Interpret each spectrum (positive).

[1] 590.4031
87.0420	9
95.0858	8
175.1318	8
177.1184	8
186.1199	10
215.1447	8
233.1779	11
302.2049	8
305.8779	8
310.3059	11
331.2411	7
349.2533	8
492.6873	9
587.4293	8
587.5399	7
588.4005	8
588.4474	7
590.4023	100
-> Tentative composition C32H57NNaO7+. This ion alone may not settle the call. Eluted at 9.0 min.

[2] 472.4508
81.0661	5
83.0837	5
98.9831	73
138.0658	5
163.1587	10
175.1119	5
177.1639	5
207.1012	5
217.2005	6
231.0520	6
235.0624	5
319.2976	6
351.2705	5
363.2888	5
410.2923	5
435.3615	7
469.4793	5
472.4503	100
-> Tentative composition C32H58NO+. This ion alone may not settle the call. Eluted at 9.0 min.

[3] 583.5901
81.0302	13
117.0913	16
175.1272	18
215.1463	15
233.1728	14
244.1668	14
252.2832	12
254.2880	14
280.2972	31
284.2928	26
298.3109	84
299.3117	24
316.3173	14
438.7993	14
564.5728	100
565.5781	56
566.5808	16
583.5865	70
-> Neutral losses: H2O to 565.5781. Low-mass fragments fit 117.0913 C6H13O2+. No formula scored well. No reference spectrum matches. Eluted at 9.0 min.

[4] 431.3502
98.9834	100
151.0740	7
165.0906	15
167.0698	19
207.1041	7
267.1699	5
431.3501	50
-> Tentative composition C28H47O3+. This scan alone may not settle the call. Much of the strong signal is not assigned to this ion. Eluted at 9.0 min.

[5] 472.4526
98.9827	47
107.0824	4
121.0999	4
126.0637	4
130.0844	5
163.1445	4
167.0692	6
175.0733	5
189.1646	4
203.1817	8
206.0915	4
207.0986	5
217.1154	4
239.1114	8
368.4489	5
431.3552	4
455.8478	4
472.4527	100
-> Low-mass fragments fit 121.0999 C9H13+. No formula scored well. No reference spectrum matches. Eluted at 9.0 min.

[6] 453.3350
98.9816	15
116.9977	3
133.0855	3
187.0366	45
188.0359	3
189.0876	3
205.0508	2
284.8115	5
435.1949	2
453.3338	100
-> Composition C30H45O3+; not identified further. This scan alone may not settle the call. Eluted at 9.0 min.

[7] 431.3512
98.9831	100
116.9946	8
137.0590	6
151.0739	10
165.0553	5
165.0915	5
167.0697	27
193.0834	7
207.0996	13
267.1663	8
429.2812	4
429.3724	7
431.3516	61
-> Tentative composition C28H47O3+. This scan alone may not settle the call. Eluted at 9.0 min.

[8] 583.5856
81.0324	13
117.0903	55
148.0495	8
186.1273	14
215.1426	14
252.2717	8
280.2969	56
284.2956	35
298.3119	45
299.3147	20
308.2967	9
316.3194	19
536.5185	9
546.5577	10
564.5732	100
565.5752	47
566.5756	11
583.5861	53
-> Composition C37H76NO3+; not identified further. What was isolated is the M+1 isotope of that ion. Eluted at 9.0 min.

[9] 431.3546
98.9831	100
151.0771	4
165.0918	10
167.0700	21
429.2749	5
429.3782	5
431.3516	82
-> Tentative composition C28H47O3+. This scan alone may not settle the call. Eluted at 9.0 min.

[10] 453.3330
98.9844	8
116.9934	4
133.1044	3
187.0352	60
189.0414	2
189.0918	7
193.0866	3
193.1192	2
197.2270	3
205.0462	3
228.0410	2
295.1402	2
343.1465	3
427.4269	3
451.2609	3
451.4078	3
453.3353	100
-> Tentative composition C30H45O3+. This scan alone may not settle the call. Eluted at 9.1 min.

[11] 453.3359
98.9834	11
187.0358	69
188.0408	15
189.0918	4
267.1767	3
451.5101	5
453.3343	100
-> Composition C30H45O3+; not identified further. This scan alone may not settle the call. Eluted at 9.1 min.

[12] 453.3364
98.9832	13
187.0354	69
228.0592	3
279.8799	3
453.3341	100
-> Composition C30H45O3+; not identified further. This scan alone may not settle the call. Eluted at 9.1 min.

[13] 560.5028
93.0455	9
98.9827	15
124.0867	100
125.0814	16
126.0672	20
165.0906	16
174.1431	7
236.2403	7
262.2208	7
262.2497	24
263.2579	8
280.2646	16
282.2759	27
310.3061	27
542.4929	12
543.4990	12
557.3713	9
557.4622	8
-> A weak lead: Cer 36:4;O2, C36H65NO3, [M+H]+. This scan alone may not settle the call. Eluted at 9.1 min.
Peak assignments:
165.0906: C10H13O2+
542.4929: C36H64NO2+
543.4990: C36H65NO2+•

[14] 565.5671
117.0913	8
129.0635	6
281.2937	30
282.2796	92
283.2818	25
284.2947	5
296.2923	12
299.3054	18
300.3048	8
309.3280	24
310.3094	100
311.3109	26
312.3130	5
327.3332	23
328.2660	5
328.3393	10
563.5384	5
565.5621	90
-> Likely N-[2-(hexadecanoylamino)ethyl]octadecanamide, CCCCCCCCCCCCCCCCCC(=O)NCCNC(=O)CCCCCCCCCCCCCCC or a close isomer (C36H72N2O2, [M+H]+). Eluted at 9.1 min.
Peak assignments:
117.0913: C6H13O2+
281.2937: C18H37N2+
282.2796: C18H36NO+
284.2947: C18H38NO+
296.2923: C19H38NO+
299.3054: C18H39N2O+
310.3094: C20H40NO+
565.5621: C36H73N2O2+ precursor
Structure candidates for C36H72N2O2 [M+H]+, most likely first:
N-[2-(hexadecanoylamino)ethyl]octadecanamide, CCCCCCCCCCCCCCCCCC(=O)NCCNC(=O)CCCCCCCCCCCCCCC: 0.71
not listed: 0.29

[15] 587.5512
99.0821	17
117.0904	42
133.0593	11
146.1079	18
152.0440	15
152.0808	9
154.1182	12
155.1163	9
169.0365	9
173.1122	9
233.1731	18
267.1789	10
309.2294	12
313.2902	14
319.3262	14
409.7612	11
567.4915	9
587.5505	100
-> Low-mass fragments fit 152.0808 C7H10N3O+, 152.0440 C6H6N3O2+. No formula scored well. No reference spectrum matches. Eluted at 9.1 min.

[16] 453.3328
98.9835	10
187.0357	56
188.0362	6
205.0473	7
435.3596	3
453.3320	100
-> Tentative composition C23H50O6P+. This scan alone may not settle the call. Eluted at 9.1 min.
Peak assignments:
98.9835: H4O4P+
187.0357: C4H12O6P+
453.3320: C23H50O6P+ precursor
Structure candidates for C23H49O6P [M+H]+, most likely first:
2,3-dihydroxypropyl icosyl hydrogen phosphate, CCCCCCCCCCCCCCCCCCCCOP(=O)(O)OCC(O)CO: 0.08
CC(C)(CCCCCO)CCCCOCCCCC(C)(C)CCCCOP(=O)(O)O: 0.03
not listed: 0.89

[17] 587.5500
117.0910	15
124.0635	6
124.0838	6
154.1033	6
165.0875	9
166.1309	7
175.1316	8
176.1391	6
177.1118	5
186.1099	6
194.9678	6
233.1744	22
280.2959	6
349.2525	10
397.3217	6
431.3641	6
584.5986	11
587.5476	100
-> Tentative composition C36H72N2NaO2+. This ion alone may not settle the call. Eluted at 9.1 min.

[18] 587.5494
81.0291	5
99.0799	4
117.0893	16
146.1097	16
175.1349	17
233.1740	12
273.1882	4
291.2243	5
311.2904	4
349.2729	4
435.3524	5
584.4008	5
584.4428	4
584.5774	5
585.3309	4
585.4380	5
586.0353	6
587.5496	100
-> Tentative composition C36H72N2NaO2+. This ion alone may not settle the call. Eluted at 9.1 min.

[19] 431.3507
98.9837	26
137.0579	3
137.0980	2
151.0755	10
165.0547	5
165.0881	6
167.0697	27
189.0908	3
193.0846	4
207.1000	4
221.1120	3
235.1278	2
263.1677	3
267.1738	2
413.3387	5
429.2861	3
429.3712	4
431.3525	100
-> Tentative composition C28H47O3+. This scan alone may not settle the call. Eluted at 9.2 min.
Peak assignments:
151.0755: C9H11O2+
165.0547: C9H9O3+
167.0697: C9H11O3+
189.0908: C12H13O2+
193.0846: C11H13O3+
207.1000: C12H15O3+
413.3387: C28H45O2+
431.3525: C28H47O3+ precursor

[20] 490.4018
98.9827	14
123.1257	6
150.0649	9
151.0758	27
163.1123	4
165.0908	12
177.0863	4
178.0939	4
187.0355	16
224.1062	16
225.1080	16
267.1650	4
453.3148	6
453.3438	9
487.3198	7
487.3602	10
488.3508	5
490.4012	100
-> No formula scored well. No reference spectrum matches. Eluted at 9.2 min.

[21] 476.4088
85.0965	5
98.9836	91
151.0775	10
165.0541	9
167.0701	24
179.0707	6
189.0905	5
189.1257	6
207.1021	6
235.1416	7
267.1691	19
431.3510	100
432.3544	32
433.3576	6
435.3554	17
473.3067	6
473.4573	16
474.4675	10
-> Tentative composition C30H54NO3+. This scan alone may not settle the call. Much of the strong signal is not assigned to this ion. Eluted at 9.2 min.

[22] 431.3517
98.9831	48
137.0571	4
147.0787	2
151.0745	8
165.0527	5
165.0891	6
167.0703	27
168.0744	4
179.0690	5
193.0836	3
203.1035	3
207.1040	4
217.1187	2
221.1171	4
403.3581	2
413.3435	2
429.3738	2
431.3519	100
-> Tentative composition C28H47O3+. This scan alone may not settle the call. Eluted at 9.2 min.

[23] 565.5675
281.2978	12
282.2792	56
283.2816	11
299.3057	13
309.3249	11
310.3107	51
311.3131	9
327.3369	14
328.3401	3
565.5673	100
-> Likely N-[2-(hexadecanoylamino)ethyl]octadecanamide, CCCCCCCCCCCCCCCCCC(=O)NCCNC(=O)CCCCCCCCCCCCCCC or a close isomer (C36H72N2O2, [M+H]+). Likely class: Fatty Acyls. Eluted at 9.2 min.
Peak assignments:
282.2792: C18H36NO+
299.3057: C18H39N2O+
309.3249: C20H41N2+
310.3107: C20H40NO+
327.3369: C20H43N2O+
565.5673: C36H73N2O2+ precursor
Structure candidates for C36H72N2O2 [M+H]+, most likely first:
N-[2-(hexadecanoylamino)ethyl]octadecanamide, CCCCCCCCCCCCCCCCCC(=O)NCCNC(=O)CCCCCCCCCCCCCCC: 0.73
not listed: 0.27

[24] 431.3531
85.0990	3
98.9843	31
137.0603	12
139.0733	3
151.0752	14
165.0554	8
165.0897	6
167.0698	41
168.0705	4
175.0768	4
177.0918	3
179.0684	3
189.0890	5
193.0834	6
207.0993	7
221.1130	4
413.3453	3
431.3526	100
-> Tentative composition C28H47O3+. This scan alone may not settle the call. Eluted at 9.2 min.

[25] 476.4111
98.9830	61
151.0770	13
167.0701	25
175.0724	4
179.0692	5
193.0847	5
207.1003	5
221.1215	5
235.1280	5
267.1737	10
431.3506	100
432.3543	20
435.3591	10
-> Tentative composition C30H54NO3+. This scan alone may not settle the call. Eluted at 9.2 min.
Peak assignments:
167.0701: C9H11O3+
179.0692: C10H11O3+
193.0847: C11H13O3+
207.1003: C12H15O3+
431.3506: C28H47O3+

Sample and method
Sample origin: Homo sapiens
Acquired on: maXis
Study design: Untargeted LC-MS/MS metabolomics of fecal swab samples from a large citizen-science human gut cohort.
Material: feces
Clinical group: unhealthy (not otherwise specified)
Extract: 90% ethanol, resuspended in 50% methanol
Data set: AmericanGut3K dataset
Tags: Fecal
